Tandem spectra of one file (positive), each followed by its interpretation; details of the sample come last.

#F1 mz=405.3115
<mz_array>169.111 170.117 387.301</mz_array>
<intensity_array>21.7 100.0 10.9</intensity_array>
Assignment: Candidate ion formulas, none certain: C24H41N2O3+, score 0.93. The first would be C24H40N2O3 as [M+H]+. Assuming C24H41N2O3+: main product ions: 387.301 C24H39N2O2+, 170.117 C9H16NO2+. Mass differences fit H2O to 387.301. Elutes at 13.8 min.

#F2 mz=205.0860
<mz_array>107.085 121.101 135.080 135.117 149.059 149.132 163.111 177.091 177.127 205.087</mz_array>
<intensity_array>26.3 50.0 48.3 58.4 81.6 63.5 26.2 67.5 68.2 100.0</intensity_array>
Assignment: Best ion formula, uncertain: C12H13O3+. Elutes at 12.9 min.
Peak formulas, by exact mass: 107.085 C8H11+ (C4H2O3 lost); 121.101 C9H13+ (C3O3 lost); 135.080 C9H11O+ (C3H2O2 lost); 149.059 C9H9O2+ (C3H4O lost); 177.091 C11H13O2+ (CO lost); 205.087 C12H13O3+ (precursor)
Structure candidates for C12H14O4 [M+H-H2O]+, most likely first: 0.17 4-(4-ethoxyphenyl)-4-oxobutanoic acid, CCOc1ccc(C(=O)CCC(=O)O)cc1; 0.83 none of these

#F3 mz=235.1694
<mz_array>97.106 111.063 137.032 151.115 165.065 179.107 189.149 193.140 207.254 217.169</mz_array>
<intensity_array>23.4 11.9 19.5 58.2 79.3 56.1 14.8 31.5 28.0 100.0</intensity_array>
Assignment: Ion formula C15H23O2+; adduct and structure open. This scan alone may not settle the call. Much of the strong signal is not assigned to this ion. Elutes at 13.7 min.

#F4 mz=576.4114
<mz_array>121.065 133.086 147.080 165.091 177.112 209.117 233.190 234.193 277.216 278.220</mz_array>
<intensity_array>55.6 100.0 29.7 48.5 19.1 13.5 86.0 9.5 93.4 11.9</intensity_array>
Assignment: Tentatively Anapoe-X-114, CC(C)(C)CC(C)(C)c1ccc(OCCOCCOCCOCCOCCOCCOCCOCCO)cc1 or a related isomer (C30H54O9, [M+NH4]+). Class: Benzene and substituted derivatives. Elutes at 13.5 min.
Peak formulas, by exact mass: 121.065 C8H9O+; 133.086 C6H13O3+; 147.080 C10H11O+; 165.091 C10H13O2+; 177.112 C8H17O4+; 209.117 C12H17O3+; 233.190 C16H25O+; 277.216 C18H29O2+
Structure candidates for C30H54O9 [M+NH4]+, most likely first: 0.36 Anapoe-X-114, CC(C)(C)CC(C)(C)c1ccc(OCCOCCOCCOCCOCCOCCOCCOCCO)cc1; 0.64 none of these

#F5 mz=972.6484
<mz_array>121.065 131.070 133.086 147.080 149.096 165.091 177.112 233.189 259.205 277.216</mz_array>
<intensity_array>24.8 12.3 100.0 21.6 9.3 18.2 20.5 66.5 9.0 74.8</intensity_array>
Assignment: C48H94NO18+; most likely C48H90O18 as [M+NH4]+. No structure assigned. Elutes at 12.2 min.
Peak formulas, by exact mass: 121.065 C8H9O+; 131.070 C6H11O3+; 133.086 C6H13O3+; 147.080 C10H11O+; 149.096 C10H13O+; 165.091 C10H13O2+; 177.112 C8H17O4+; 233.189 C16H25O+; 259.205 C18H27O+; 277.216 C18H29O2+
Structure candidates for C48H90O18 [M+NH4]+, most likely first: 0.20 CC(C)(C)CC(C)(C)c1ccc(OCCOCCOCCOCCOCCOCCOCCOCCOCCOCCOCCOCCOCCOCCOCCOCCOCCO)cc1; 0.18 CCCCCCCCc1ccc(OCCOCCOCCOCCOCCOCCOCCOCCOCCOCCOCCOCCOCCOCCOCCOCCOCCO)cc1; 0.62 none of these

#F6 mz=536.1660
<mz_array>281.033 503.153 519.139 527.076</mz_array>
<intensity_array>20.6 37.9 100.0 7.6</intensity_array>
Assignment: Reads as siloxane background ion. This scan alone may not settle the call. Elutes at 13.3 min.

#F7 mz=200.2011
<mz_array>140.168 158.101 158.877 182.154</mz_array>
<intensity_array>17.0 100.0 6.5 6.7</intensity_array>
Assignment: Best ion formula, uncertain: C12H26NO+. Much of the strong signal is not assigned to this ion. Elutes at 13.2 min.

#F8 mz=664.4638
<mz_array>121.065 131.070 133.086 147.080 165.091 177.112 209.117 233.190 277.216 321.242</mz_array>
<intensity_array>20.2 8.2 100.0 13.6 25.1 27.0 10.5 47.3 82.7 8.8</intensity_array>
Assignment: Tentatively Oxtoxynol-10, CC(C)(C)CC(C)(C)c1ccc(OCCOCCOCCOCCOCCOCCOCCOCCOCCOCCO)cc1 or a related isomer (C34H62O11, [M+NH4]+). Class: Benzene and substituted derivatives. Elutes at 13.1 min.
Peak formulas, by exact mass: 121.065 C8H9O+; 131.070 C6H11O3+; 133.086 C6H13O3+; 147.080 C10H11O+; 165.091 C10H13O2+; 177.112 C8H17O4+; 209.117 C12H17O3+; 233.190 C16H25O+; 277.216 C18H29O2+; 321.242 C20H33O3+
Structure candidates for C34H62O11 [M+NH4]+, most likely first: 0.32 Oxtoxynol-10, CC(C)(C)CC(C)(C)c1ccc(OCCOCCOCCOCCOCCOCCOCCOCCOCCOCCO)cc1; 0.09 CCCCCCCCc1ccc(OCCOCCOCCOCCOCCOCCOCCOCCOCCOCCO)cc1; 0.03 CCCCCC(C)(C)c1ccc(OCCOCCOCCOCCOCCOCCOCCOCCOCCOCCO)cc1; 0.56 none of these

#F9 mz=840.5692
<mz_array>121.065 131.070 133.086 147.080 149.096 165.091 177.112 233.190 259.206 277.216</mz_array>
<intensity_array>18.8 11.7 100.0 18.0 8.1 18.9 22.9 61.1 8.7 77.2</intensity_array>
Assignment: Tentatively Triton X-100.14, CC(C)(C)CC(C)(C)c1ccc(OCCOCCOCCOCCOCCOCCOCCOCCOCCOCCOCCOCCOCCOCCO)cc1 or a related isomer (C42H78O15, [M+NH4]+). Elutes at 12.4 min.
Peak formulas, by exact mass: 121.065 C8H9O+; 131.070 C6H11O3+; 133.086 C6H13O3+; 147.080 C10H11O+; 149.096 C10H13O+; 165.091 C10H13O2+; 177.112 C8H17O4+; 233.190 C16H25O+; 259.206 C18H27O+; 277.216 C18H29O2+
Structure candidates for C42H78O15 [M+NH4]+, most likely first: 0.35 Triton X-100.14, CC(C)(C)CC(C)(C)c1ccc(OCCOCCOCCOCCOCCOCCOCCOCCOCCOCCOCCOCCOCCOCCO)cc1; 0.15 CCCCCCCCc1ccc(OCCOCCOCCOCCOCCOCCOCCOCCOCCOCCOCCOCCOCCOCCO)cc1; 0.50 none of these

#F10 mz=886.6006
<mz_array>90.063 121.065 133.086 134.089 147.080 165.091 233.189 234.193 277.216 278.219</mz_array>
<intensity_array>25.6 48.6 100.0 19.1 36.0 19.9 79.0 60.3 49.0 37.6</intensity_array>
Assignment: Unassigned. Elutes at 12.6 min.

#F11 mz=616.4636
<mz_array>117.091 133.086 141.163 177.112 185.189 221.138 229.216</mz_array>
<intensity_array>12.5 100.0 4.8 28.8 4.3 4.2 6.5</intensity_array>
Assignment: Tentatively CCCCCCCCCCOCCOCCOCCOCCOCCOCCOCCOCCOCCOCCO or a related isomer (C30H62O11, [M+NH4]+). Class: Organooxygen compounds. Elutes at 13.4 min.
Peak formulas, by exact mass: 117.091 C6H13O2+; 133.086 C6H13O3+; 141.163 C10H21+; 177.112 C8H17O4+; 185.189 C12H25O+; 221.138 C10H21O5+; 229.216 C14H29O2+
Structure candidates for C30H62O11 [M+NH4]+, most likely first: 0.35 CCCCCCCCCCOCCOCCOCCOCCOCCOCCOCCOCCOCCOCCO; 0.65 none of these

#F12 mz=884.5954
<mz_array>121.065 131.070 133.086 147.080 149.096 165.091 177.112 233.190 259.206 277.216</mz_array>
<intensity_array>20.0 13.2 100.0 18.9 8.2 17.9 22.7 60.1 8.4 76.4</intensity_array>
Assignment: C44H86NO16+; most likely C44H82O16 as [M+NH4]+. No structure assigned. Elutes at 12.4 min.
Peak formulas, by exact mass: 121.065 C8H9O+; 131.070 C6H11O3+; 133.086 C6H13O3+; 147.080 C10H11O+; 149.096 C10H13O+; 165.091 C10H13O2+; 177.112 C8H17O4+; 233.190 C16H25O+; 259.206 C18H27O+; 277.216 C18H29O2+
Structure candidates for C44H82O16 [M+NH4]+, most likely first: 0.31 CC(C)(C)CC(C)(C)c1ccc(OCCOCCOCCOCCOCCOCCOCCOCCOCCOCCOCCOCCOCCOCCOCCO)cc1; 0.12 CCCCCCCCc1ccc(OCCOCCOCCOCCOCCOCCOCCOCCOCCOCCOCCOCCOCCOCCOCCO)cc1; 0.57 none of these

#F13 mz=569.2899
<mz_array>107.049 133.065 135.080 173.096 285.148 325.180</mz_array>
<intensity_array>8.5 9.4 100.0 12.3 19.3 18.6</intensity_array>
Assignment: Tentatively CC(C)(c1ccc(O)cc1)c1ccc(OCC(O)COc2ccc(C(C)(C)c3ccc(OCC4CO4)cc3)cc2)cc1 or a related isomer (C36H40O6, [M+H]+). Class: Benzene and substituted derivatives. Elutes at 12.6 min.
Peak formulas, by exact mass: 107.049 C7H7O+; 133.065 C9H9O+; 135.080 C9H11O+; 173.096 C12H13O+; 285.148 C18H21O3+; 325.180 C21H25O3+
Structure candidates for C36H40O6 [M+H]+, most likely first: 0.30 CC1(C)c2ccc(cc2)OCC(O)COc2ccc(cc2)C(C)(C)c2ccc(cc2)OCC(O)COc2ccc1cc2; 0.25 CC(C)(c1ccc(O)cc1)c1ccc(OCC(O)COc2ccc(C(C)(C)c3ccc(OCC4CO4)cc3)cc2)cc1; 0.45 none of these

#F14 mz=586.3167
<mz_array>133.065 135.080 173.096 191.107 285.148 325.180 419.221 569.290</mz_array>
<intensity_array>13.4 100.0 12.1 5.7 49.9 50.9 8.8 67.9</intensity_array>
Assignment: Tentatively CC(C)(c1ccc(O)cc1)c1ccc(OCC(O)COc2ccc(C(C)(C)c3ccc(OCC4CO4)cc3)cc2)cc1 or a related isomer (C36H40O6, [M+NH4]+). Class: Benzene and substituted derivatives. Elutes at 12.6 min.
Peak formulas, by exact mass: 133.065 C9H9O+; 135.080 C9H11O+; 173.096 C12H13O+; 191.107 C12H15O2+; 285.148 C18H21O3+; 325.180 C21H25O3+; 419.221 C27H31O4+ (C9H13NO2 lost); 569.290 C36H41O6+ (NH3 lost)
Structure candidates for C36H40O6 [M+NH4]+, most likely first: 0.22 CC(C)(c1ccc(O)cc1)c1ccc(OCC(O)COc2ccc(C(C)(C)c3ccc(OCC4CO4)cc3)cc2)cc1; 0.22 CC1(C)c2ccc(cc2)OCC(O)COc2ccc(cc2)C(C)(C)c2ccc(cc2)OCC(O)COc2ccc1cc2; 0.56 none of these

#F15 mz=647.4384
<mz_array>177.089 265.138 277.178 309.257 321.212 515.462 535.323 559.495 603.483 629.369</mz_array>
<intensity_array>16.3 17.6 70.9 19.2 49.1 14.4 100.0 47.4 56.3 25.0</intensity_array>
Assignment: Ion formula C34H63O11+; adduct and structure open. This scan alone may not settle the call. Much of the strong signal is not assigned to this ion. Elutes at 13.4 min.

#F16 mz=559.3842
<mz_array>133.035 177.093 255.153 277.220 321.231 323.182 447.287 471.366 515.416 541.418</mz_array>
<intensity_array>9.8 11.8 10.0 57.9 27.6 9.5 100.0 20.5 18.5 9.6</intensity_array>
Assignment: Ion formula C30H55O9+; adduct and structure open. This scan alone may not settle the call. Much of the strong signal is not assigned to this ion. Elutes at 13.8 min.

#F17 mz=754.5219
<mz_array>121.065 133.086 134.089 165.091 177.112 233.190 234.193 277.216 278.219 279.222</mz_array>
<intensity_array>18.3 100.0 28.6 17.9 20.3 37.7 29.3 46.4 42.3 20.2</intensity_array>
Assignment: Best ion formula, uncertain: C38H74NO13+. The selected precursor is its M+2 isotope peak. Elutes at 12.9 min.

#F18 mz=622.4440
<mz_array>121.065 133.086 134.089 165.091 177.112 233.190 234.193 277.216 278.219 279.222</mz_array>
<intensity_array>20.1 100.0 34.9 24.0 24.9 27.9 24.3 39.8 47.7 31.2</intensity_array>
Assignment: C32H62NO10+; most likely C32H58O10 as [M+NH4]+. No structure assigned. The selected precursor is its M+2 isotope peak. Elutes at 13.5 min.

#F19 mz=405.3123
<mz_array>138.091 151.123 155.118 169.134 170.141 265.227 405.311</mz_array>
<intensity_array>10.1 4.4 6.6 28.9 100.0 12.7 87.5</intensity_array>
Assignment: Candidate ion formulas, none certain: C24H41N2O3+, score 0.82. The first would be C24H40N2O3 as [M+H]+. Assuming C24H41N2O3+: assigned ions: 265.227 C16H29N2O+, 169.134 C9H17N2O+, 155.118 C8H15N2O+, 151.123 C9H15N2+, 138.091 C8H12NO+. Elutes at 12.5 min.

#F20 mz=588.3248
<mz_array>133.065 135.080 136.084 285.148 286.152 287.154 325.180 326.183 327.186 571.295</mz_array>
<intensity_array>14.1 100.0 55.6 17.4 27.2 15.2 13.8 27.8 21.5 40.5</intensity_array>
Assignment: Unassigned. Elutes at 13.0 min.

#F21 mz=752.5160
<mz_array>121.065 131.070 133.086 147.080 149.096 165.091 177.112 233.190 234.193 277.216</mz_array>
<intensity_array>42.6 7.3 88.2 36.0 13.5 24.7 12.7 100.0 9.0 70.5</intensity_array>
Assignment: Tentatively CCCCCCCCc1ccc(OCCOCCOCCOCCOCCOCCOCCOCCOCCOCCOCCOCCO)cc1 or a related isomer (C38H70O13, [M+NH4]+). Elutes at 12.8 min.
Peak formulas, by exact mass: 121.065 C8H9O+; 131.070 C6H11O3+; 133.086 C6H13O3+; 147.080 C10H11O+; 149.096 C10H13O+; 165.091 C10H13O2+; 177.112 C8H17O4+; 233.190 C16H25O+; 277.216 C18H29O2+
Structure candidates for C38H70O13 [M+NH4]+, most likely first: 0.12 CCCCCCCCc1ccc(OCCOCCOCCOCCOCCOCCOCCOCCOCCOCCOCCOCCO)cc1; 0.12 CC(C)(C)CC(C)(C)c1ccc(OCCOCCOCCOCCOCCOCCOCCOCCOCCOCCOCCOCCO)cc1; 0.76 none of these

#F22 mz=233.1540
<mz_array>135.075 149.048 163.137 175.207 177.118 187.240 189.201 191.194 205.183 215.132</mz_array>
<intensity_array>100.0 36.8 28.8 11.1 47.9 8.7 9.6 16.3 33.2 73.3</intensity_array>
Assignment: Best ion formula, uncertain: C15H21O2+. This scan alone may not settle the call. Much of the strong signal is not assigned to this ion. Elutes at 12.2 min.

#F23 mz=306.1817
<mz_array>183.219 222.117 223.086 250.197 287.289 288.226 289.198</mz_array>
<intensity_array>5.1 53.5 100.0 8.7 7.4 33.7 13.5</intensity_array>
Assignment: Best ion formula, uncertain: C16H24N3O3+. This scan alone may not settle the call. Elutes at 13.2 min.

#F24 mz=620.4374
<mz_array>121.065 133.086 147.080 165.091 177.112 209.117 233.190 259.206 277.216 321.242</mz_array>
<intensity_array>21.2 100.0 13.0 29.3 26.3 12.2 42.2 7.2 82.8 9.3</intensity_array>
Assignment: Tentatively CCCCCCCCc1ccc(OCCOCCOCCOCCOCCOCCOCCOCCOCCO)cc1 or a related isomer (C32H58O10, [M+NH4]+). Class: Benzene and substituted derivatives. Elutes at 13.3 min.
Peak formulas, by exact mass: 121.065 C8H9O+; 133.086 C6H13O3+; 147.080 C10H11O+; 165.091 C10H13O2+; 177.112 C8H17O4+; 209.117 C12H17O3+; 233.190 C16H25O+; 259.206 C18H27O+; 277.216 C18H29O2+; 321.242 C20H33O3+
Structure candidates for C32H58O10 [M+NH4]+, most likely first: 0.30 Igepal CA, CC(C)(C)CC(C)(C)c1ccc(OCCOCCOCCOCCOCCOCCOCCOCCOCCO)cc1; 0.14 CCCCCCCCc1ccc(OCCOCCOCCOCCOCCOCCOCCOCCOCCO)cc1; 0.56 none of these

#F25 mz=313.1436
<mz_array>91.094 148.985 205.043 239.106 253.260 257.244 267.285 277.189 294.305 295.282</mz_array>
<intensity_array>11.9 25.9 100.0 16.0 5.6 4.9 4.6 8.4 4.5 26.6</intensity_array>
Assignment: Best ion formula, uncertain: C19H21O4+. Much of the strong signal is not assigned to this ion. Elutes at 12.8 min.

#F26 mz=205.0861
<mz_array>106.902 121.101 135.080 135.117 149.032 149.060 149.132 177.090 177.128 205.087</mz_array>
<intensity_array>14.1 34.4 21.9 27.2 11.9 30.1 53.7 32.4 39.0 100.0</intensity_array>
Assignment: Best ion formula, uncertain: C12H13O3+. Elutes at 13.8 min.

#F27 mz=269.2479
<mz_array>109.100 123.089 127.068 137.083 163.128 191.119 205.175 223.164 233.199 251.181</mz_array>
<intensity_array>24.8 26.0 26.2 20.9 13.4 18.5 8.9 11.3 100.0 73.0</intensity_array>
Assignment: Ion formula C17H33O2+; adduct and structure open. This scan alone may not settle the call. Much of the strong signal is not assigned to this ion. Elutes at 13.2 min.

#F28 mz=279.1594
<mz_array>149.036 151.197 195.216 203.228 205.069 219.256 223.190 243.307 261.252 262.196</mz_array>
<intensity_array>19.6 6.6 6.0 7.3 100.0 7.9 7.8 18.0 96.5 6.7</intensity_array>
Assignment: Ion formula C16H23O4+; adduct and structure open. This scan alone may not settle the call. Much of the strong signal is not assigned to this ion. Elutes at 12.5 min.

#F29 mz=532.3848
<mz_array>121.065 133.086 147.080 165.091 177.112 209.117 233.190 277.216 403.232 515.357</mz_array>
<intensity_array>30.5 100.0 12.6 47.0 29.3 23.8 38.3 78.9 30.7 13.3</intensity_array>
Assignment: Tentatively CC(C)(C)CC(C)(C)c1ccc(OCCOCCOCCOCCOCCOCCOCCO)cc1 or a related isomer (C28H50O8, [M+NH4]+). Class: Benzene and substituted derivatives. Elutes at 13.8 min.
Peak formulas, by exact mass: 121.065 C8H9O+; 147.080 C10H11O+; 165.091 C10H13O2+; 209.117 C12H17O3+; 233.190 C16H25O+; 277.216 C18H29O2+; 403.232 C20H35O8+ (C8H19N lost); 515.357 C28H51O8+ (NH3 lost)
Structure candidates for C28H50O8 [M+NH4]+, most likely first: 0.43 CC(C)(C)CC(C)(C)c1ccc(OCCOCCOCCOCCOCCOCCOCCO)cc1; 0.57 none of these

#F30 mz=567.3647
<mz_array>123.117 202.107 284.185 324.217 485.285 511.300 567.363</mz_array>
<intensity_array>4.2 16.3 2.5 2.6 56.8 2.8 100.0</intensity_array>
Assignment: C30H51N2O8+; most likely C30H50N2O8 as [M+H]+. No structure assigned. Elutes at 13.9 min.
Peak formulas, by exact mass: 123.117 C9H15+; 202.107 C9H16NO4+; 284.185 C15H26NO4+; 324.217 C18H30NO4+; 485.285 C24H41N2O8+ (C6H10 lost); 511.300 C26H43N2O8+ (C4H8 lost); 567.363 C30H51N2O8+ (precursor)

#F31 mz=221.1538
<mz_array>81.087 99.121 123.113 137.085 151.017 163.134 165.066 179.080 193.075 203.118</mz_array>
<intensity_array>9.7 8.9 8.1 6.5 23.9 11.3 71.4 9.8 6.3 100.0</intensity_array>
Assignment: Best ion formula, uncertain: C14H21O2+. This scan alone may not settle the call. Much of the strong signal is not assigned to this ion. Elutes at 13.2 min.

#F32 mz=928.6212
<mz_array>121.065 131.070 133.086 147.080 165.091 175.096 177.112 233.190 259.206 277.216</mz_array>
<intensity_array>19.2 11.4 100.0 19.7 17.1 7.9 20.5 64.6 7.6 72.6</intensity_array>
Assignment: Tentatively CCCCCCCCc1ccc(OCCOCCOCCOCCOCCOCCOCCOCCOCCOCCOCCOCCOCCOCCOCCOCCO)cc1 or a related isomer (C46H86O17, [M+NH4]+). Elutes at 12.2 min.
Peak formulas, by exact mass: 121.065 C8H9O+; 131.070 C6H11O3+; 133.086 C6H13O3+; 147.080 C10H11O+; 165.091 C10H13O2+; 175.096 C8H15O4+; 177.112 C8H17O4+; 233.190 C16H25O+; 259.206 C18H27O+; 277.216 C18H29O2+
Structure candidates for C46H86O17 [M+NH4]+, most likely first: 0.27 CC(C)(C)CC(C)(C)c1ccc(OCCOCCOCCOCCOCCOCCOCCOCCOCCOCCOCCOCCOCCOCCOCCOCCO)cc1; 0.13 CCCCCCCCc1ccc(OCCOCCOCCOCCOCCOCCOCCOCCOCCOCCOCCOCCOCCOCCOCCOCCO)cc1; 0.60 none of these

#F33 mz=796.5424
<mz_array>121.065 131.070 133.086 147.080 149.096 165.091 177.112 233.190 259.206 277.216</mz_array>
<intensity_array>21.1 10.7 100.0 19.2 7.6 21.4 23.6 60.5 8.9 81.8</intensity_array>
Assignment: Tentatively Triton X-100.13, CC(C)(C)CC(C)(C)c1ccc(OCCOCCOCCOCCOCCOCCOCCOCCOCCOCCOCCOCCOCCO)cc1 or a related isomer (C40H74O14, [M+NH4]+). Elutes at 12.6 min.
Peak formulas, by exact mass: 121.065 C8H9O+; 131.070 C6H11O3+; 133.086 C6H13O3+; 147.080 C10H11O+; 149.096 C10H13O+; 165.091 C10H13O2+; 177.112 C8H17O4+; 233.190 C16H25O+; 259.206 C18H27O+; 277.216 C18H29O2+
Structure candidates for C40H74O14 [M+NH4]+, most likely first: 0.36 Triton X-100.13, CC(C)(C)CC(C)(C)c1ccc(OCCOCCOCCOCCOCCOCCOCCOCCOCCOCCOCCOCCOCCO)cc1; 0.13 CCCCCCCCc1ccc(OCCOCCOCCOCCOCCOCCOCCOCCOCCOCCOCCOCCOCCO)cc1; 0.51 none of these

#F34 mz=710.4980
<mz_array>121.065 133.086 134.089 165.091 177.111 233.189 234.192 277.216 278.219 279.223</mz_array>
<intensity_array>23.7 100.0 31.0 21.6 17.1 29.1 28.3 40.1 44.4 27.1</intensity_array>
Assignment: Best ion formula, uncertain: C36H70NO12+. The selected precursor is its M+2 isotope peak. Elutes at 13.1 min.

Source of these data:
Organism or sample type: Homo sapiens
Instrument: LTQ Orbitrap Velos
Sample: method: lipidomics LC-MS/MS, HSST3 column, positive mode; time: 48 h; treatment: icMERS-CoV infection; material: primary lung fibroblasts
Study: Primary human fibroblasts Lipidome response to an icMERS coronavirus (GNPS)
